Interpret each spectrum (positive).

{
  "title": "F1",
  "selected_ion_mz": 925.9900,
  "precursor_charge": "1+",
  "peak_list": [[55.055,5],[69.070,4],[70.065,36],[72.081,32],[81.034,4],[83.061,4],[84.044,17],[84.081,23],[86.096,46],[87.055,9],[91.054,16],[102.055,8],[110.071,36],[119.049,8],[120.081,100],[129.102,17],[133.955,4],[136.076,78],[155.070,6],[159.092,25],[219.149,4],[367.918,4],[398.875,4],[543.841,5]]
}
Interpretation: Low-mass fragments fit 159.092 C10H11N2+, 155.070 C8H11O3+, 136.076 C8H10NO+, 129.102 C6H13N2O+, 120.081 C8H10N+, 110.071 C5H8N3+, 102.055 C4H8NO2+, 91.054 C7H7+, 87.055 C3H7N2O+, 86.096 C5H12N+, 84.081 C5H10N+, 84.044 C4H6NO+, 72.081 C4H10N+, 70.065 C4H8N+. RT = 4.5 min

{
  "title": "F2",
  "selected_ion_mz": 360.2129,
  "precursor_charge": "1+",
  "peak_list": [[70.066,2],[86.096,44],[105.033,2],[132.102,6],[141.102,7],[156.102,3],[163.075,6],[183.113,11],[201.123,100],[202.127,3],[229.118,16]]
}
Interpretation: Tentatively Asp-Leu-Ile, CCC(C)C(NC(=O)C(CC(C)C)NC(=O)C(N)CC(=O)O)C(=O)O or a related isomer (C16H29N3O6, [M+H]+). Class: Polypeptides. RT = 2.8 min.
Ranked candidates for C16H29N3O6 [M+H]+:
- Asp-Ile-Ile, CCC(C)C(NC(=O)C(NC(=O)C(N)CC(=O)O)C(C)CC)C(=O)O, p=0.11
- Asp-Leu-Ile, CCC(C)C(NC(=O)C(CC(C)C)NC(=O)C(N)CC(=O)O)C(=O)O, p=0.08
- Asp-Leu-Leu, CC(C)CC(NC(=O)C(CC(C)C)NC(=O)C(N)CC(=O)O)C(=O)O, p=0.07
- Asp-Ile-Leu, CCC(C)C(NC(=O)C(N)CC(=O)O)C(=O)NC(CC(C)C)C(=O)O, p=0.07
- something else, p=0.67
Peak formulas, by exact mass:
- 229.118: C10H17N2O4+
- 201.123: C9H17N2O3+
- 183.113: C9H15N2O2+
- 163.075: C10H11O2+
- 141.102: C7H13N2O+
- 132.102: C6H14NO2+
- 86.096: C5H12N+

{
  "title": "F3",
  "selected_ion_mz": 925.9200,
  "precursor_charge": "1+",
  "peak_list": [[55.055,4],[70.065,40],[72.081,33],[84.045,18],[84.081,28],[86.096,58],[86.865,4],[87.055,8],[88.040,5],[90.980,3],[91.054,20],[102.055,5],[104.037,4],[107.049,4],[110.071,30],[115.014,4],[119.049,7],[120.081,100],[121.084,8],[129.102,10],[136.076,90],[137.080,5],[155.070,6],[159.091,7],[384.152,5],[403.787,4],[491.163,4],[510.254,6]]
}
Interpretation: Low-mass fragments fit 159.091 C10H11N2+, 155.070 C8H11O3+, 136.076 C8H10NO+, 129.102 C6H13N2O+, 120.081 C8H10N+, 110.071 C5H8N3+, 91.054 C7H7+, 87.055 C3H7N2O+, 86.096 C5H12N+, 84.081 C5H10N+, 84.045 C4H6NO+, 72.081 C4H10N+, 70.065 C4H8N+. RT = 4.6 min

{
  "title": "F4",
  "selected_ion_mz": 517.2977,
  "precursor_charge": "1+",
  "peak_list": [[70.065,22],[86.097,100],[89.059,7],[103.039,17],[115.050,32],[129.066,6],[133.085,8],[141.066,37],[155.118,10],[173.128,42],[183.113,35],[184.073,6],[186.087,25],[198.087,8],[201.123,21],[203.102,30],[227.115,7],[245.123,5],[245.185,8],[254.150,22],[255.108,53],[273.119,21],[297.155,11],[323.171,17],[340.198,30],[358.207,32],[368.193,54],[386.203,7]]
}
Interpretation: Best ion formula, uncertain: C22H41N6O8+. RT = 2.8 min.
Peak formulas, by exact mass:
- 386.203: C16H28N5O6+
- 368.193: C16H26N5O5+
- 273.119: C10H17N4O5+
- 254.150: C12H20N3O3+
- 245.185: C12H25N2O3+
- 245.123: C9H17N4O4+
- 203.102: C8H15N2O4+
- 201.123: C9H17N2O3+
- 198.087: C8H12N3O3+
- 186.087: C7H12N3O3+
- 183.113: C9H15N2O2+
- 173.128: C8H17N2O2+
- 155.118: C8H15N2O+
- 141.066: C6H9N2O2+
- 133.085: C6H13O3+
- 129.066: C5H9N2O2+
- 115.050: C4H7N2O2+
- 103.039: C4H7O3+
- 89.059: C4H9O2+
- 86.097: C5H12N+
- 70.065: C4H8N+

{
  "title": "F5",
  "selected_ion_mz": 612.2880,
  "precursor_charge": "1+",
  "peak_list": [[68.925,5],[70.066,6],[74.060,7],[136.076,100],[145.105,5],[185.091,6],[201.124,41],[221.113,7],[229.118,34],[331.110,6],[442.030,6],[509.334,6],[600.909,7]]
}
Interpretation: Low-mass fragments fit 136.076 C8H10NO+, 74.060 C3H8NO+, 70.066 C4H8N+. RT = 2.3 min

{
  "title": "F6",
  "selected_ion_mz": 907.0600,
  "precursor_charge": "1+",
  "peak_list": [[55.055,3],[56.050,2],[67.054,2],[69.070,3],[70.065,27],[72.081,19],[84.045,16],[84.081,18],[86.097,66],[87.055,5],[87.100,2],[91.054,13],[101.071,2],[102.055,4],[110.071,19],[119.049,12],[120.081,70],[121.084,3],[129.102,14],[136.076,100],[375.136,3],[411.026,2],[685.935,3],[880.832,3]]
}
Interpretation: Low-mass fragments fit 136.076 C8H10NO+, 129.102 C6H13N2O+, 120.081 C8H10N+, 110.071 C5H8N3+, 91.054 C7H7+, 86.097 C5H12N+, 84.081 C5H10N+, 84.045 C4H6NO+, 72.081 C4H10N+, 70.065 C4H8N+. RT = 4.7 min

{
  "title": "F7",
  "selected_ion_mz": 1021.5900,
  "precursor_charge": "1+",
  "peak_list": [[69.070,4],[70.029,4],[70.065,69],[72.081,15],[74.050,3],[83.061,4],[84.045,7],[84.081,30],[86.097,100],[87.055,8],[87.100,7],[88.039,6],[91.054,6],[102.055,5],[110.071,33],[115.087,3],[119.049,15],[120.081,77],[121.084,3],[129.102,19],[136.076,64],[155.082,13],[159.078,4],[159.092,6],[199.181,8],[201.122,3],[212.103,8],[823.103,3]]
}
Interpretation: Low-mass fragments fit 159.092 C10H11N2+, 155.082 C7H11N2O2+, 136.076 C8H10NO+, 129.102 C6H13N2O+, 120.081 C8H10N+, 110.071 C5H8N3+, 91.054 C7H7+, 88.039 C3H6NO2+, 87.055 C3H7N2O+, 86.097 C5H12N+, 84.081 C5H10N+, 84.045 C4H6NO+, 72.081 C4H10N+, 70.065 C4H8N+. RT = 4.5 min

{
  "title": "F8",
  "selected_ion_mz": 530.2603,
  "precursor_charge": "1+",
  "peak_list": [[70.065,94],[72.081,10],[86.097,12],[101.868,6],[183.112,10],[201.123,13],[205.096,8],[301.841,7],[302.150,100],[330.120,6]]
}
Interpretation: Best ion formula, uncertain: C26H36N5O7+. RT = 3.1 min.
Ranked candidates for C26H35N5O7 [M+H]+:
- CCC(C)C(NC(=O)C(N)CC(=O)O)C(=O)N1CCCC1C(=O)NC(Cc1c[nH]c2ccccc12)C(=O)O (in silico), p=0.07
- CC(C)CC(NC(=O)C(N)CC(=O)O)C(=O)N1CCCC1C(=O)NC(Cc1c[nH]c2ccccc12)C(=O)O (in silico), p=0.03
- CCC(C)C(N)C(=O)NC(CC(=O)O)C(=O)N1CCCC1C(=O)NC(Cc1c[nH]c2ccccc12)C(=O)O (in silico), p=0.03
- CC(C)CC(N)C(=O)NC(CC(=O)O)C(=O)N1CCCC1C(=O)NC(Cc1c[nH]c2ccccc12)C(=O)O (in silico), p=0.03
- something else, p=0.84
Peak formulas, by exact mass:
- 330.120: C15H16N5O4+
- 302.150: C16H20N3O3+
- 205.096: C11H13N2O2+
- 201.123: C9H17N2O3+
- 183.112: C9H15N2O2+
- 86.097: C5H12N+
- 72.081: C4H10N+
- 70.065: C4H8N+

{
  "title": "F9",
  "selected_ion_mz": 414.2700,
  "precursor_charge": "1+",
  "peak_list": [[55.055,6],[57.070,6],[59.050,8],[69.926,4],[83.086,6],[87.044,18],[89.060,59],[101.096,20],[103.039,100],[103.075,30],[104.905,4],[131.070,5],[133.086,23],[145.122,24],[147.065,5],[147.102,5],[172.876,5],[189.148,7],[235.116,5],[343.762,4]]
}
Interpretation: Tentatively CCCCOCCOCCOCCOCCOCCOCCOCC(=O)O (C18H36O9, [M+NH4]+). RT = 3.8 min.
Ranked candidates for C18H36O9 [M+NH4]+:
- CCCCOCCOCCOCCOCCOCCOCCOCC(=O)O, p=0.66
- CC(C)(C)OC(=O)COCCOCCOCCOCCOCCOCCO, p=0.04
- something else, p=0.30
Peak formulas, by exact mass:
- 189.148: C10H21O3+
- 147.102: C7H15O3+
- 147.065: C6H11O4+
- 145.122: C8H17O2+
- 133.086: C6H13O3+
- 131.070: C6H11O3+
- 103.075: C5H11O2+
- 103.039: C4H7O3+
- 101.096: C6H13O+
- 89.060: C4H9O2+
- 87.044: C4H7O2+
- 83.086: C6H11+
- 59.050: C3H7O+
- 57.070: C4H9+
- 55.055: C4H7+

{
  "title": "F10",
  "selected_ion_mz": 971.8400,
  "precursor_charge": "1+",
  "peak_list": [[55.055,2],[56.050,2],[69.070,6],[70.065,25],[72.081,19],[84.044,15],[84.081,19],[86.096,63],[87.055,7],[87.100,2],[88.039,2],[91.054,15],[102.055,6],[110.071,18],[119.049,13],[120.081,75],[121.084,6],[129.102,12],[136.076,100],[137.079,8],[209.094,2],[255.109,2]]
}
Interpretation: Low-mass fragments fit 136.076 C8H10NO+, 129.102 C6H13N2O+, 120.081 C8H10N+, 110.071 C5H8N3+, 102.055 C4H8NO2+, 91.054 C7H7+, 87.055 C3H7N2O+, 86.096 C5H12N+, 84.081 C5H10N+, 84.044 C4H6NO+, 72.081 C4H10N+, 70.065 C4H8N+, 69.070 C5H9+. RT = 4.6 min

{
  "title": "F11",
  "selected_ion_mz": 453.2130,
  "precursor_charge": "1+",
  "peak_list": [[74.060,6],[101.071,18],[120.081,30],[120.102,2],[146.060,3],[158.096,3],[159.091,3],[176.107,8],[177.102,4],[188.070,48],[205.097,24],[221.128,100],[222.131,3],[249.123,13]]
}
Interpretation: Likely CC(O)C(N)C(=O)NC(Cc1ccccc1)C(=O)NC(Cc1c[nH]c2ccccc12)C(=O)O or a close isomer (C24H28N4O5, [M+H]+). Class: Polypeptides. RT = 3.2 min.
Ranked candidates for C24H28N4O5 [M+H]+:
- CC(O)C(N)C(=O)NC(Cc1ccccc1)C(=O)NC(Cc1c[nH]c2ccccc12)C(=O)O, p=0.75
- something else, p=0.25
Peak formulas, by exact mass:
- 249.123: C13H17N2O3+
- 221.128: C12H17N2O2+
- 205.097: C11H13N2O2+
- 188.070: C11H10NO2+
- 176.107: C11H14NO+
- 120.081: C8H10N+
- 101.071: C4H9N2O+
- 74.060: C3H8NO+

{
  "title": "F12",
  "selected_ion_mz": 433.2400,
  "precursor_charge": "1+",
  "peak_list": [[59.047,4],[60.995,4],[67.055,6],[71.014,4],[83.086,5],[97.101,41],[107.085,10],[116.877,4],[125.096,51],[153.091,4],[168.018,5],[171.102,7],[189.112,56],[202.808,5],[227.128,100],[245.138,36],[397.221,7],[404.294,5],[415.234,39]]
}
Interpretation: Probably not a sample metabolite as such: magnesium adduct ion, MgC18H39N3O5S+. RT = 4.6 min

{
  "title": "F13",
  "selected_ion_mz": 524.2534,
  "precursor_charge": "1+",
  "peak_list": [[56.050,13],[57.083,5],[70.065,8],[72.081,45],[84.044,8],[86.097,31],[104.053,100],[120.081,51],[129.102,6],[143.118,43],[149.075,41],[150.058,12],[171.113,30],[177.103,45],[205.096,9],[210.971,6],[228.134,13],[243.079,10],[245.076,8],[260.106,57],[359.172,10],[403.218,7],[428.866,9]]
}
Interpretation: Best ion formula, uncertain: C24H38N5O6S+. RT = 3.0 min.
Peak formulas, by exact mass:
- 245.076: C9H13N2O6+
- 228.134: C10H18N3O3+
- 205.096: C11H13N2O2+
- 177.103: C10H13N2O+
- 171.113: C8H15N2O2+
- 150.058: C5H12NO2S+
- 149.075: C5H13N2OS+
- 143.118: C7H15N2O+
- 129.102: C6H13N2O+
- 120.081: C8H10N+
- 104.053: C4H10NS+
- 86.097: C5H12N+
- 84.044: C4H6NO+
- 72.081: C4H10N+
- 70.065: C4H8N+
- 56.050: C3H6N+

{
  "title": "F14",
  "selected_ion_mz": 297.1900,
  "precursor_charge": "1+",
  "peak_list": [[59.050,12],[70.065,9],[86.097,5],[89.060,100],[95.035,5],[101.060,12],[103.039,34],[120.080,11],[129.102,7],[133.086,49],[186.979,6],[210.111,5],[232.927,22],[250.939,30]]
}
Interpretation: Tentative formulas, best first: C13H29O7+ 0.56. Top candidate: [M+H]+ of C13H28O7. Under C13H29O7+: peaks explained: 133.086 C6H13O3+, 103.039 C4H7O3+, 101.060 C5H9O2+, 95.035 C2H7O4+, 89.060 C4H9O2+, 59.050 C3H7O+. RT = 2.3 min

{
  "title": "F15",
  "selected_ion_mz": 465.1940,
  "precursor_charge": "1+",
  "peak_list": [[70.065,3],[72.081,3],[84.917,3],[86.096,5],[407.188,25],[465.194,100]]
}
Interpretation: Low-mass fragments fit 86.096 C5H12N+, 72.081 C4H10N+, 70.065 C4H8N+. Tentative formulas, best first: C27H30ClN2O3+ 0.11. RT = 2.7 min

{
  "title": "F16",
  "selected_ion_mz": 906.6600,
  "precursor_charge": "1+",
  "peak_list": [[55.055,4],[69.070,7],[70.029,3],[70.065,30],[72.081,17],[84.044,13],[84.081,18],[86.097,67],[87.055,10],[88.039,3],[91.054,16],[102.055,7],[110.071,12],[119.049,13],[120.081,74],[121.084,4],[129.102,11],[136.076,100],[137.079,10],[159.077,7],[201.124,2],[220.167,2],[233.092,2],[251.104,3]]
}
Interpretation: Low-mass fragments fit 159.077 C6H11N2O3+, 136.076 C8H10NO+, 129.102 C6H13N2O+, 120.081 C8H10N+, 110.071 C5H8N3+, 102.055 C4H8NO2+, 91.054 C7H7+, 87.055 C3H7N2O+, 86.097 C5H12N+, 84.081 C5H10N+, 84.044 C4H6NO+, 72.081 C4H10N+, 70.065 C4H8N+, 69.070 C5H9+. RT = 4.7 min

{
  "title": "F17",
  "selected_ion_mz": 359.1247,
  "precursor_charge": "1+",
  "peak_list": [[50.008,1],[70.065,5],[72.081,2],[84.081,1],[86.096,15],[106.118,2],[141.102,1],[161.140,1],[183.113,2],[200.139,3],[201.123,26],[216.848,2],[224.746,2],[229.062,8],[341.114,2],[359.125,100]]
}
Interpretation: Low-mass fragments fit 161.140 C6H17N4O+, 141.102 C7H13N2O+, 86.096 C5H12N+, 84.081 C5H10N+, 72.081 C4H10N+, 70.065 C4H8N+. RT = 2.6 min

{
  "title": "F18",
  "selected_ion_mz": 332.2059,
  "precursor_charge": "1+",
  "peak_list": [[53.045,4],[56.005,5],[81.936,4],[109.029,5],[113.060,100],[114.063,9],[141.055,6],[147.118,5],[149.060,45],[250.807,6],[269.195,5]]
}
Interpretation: Best ion formula, uncertain: C16H30NO6+. RT = 4.8 min.
Ranked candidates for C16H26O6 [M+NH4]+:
- C=C(C)C(=O)OCCOCCCCOCCOC(=O)C(=C)C, p=0.38
- something else, p=0.62
Peak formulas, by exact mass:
- 149.060: C9H9O2+
- 147.118: C11H15+
- 141.055: C7H9O3+
- 113.060: C6H9O2+
- 109.029: C6H5O2+

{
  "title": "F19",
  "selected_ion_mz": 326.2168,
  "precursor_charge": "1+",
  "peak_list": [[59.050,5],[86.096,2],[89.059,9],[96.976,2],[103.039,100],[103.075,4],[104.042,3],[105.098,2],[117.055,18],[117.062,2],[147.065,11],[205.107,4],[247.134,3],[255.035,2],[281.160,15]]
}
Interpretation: C14H32NO7+; most likely C14H28O7 as [M+NH4]+. No structure assigned. RT = 2.4 min.
Peak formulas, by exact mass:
- 281.160: C12H25O7+ loss of C2H7N
- 147.065: C6H11O4+
- 117.055: C5H9O3+
- 103.039: C4H7O3+
- 89.059: C4H9O2+
- 59.050: C3H7O+

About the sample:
Source: Homo sapiens
Instrument: Q Exactive
Preparation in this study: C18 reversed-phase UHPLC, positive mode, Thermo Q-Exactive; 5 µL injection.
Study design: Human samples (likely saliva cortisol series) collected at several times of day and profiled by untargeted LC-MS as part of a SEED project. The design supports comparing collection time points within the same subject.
Time: 19:00
Method: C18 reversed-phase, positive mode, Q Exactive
Data set: SEED - - part 1 Jan 2018
Repository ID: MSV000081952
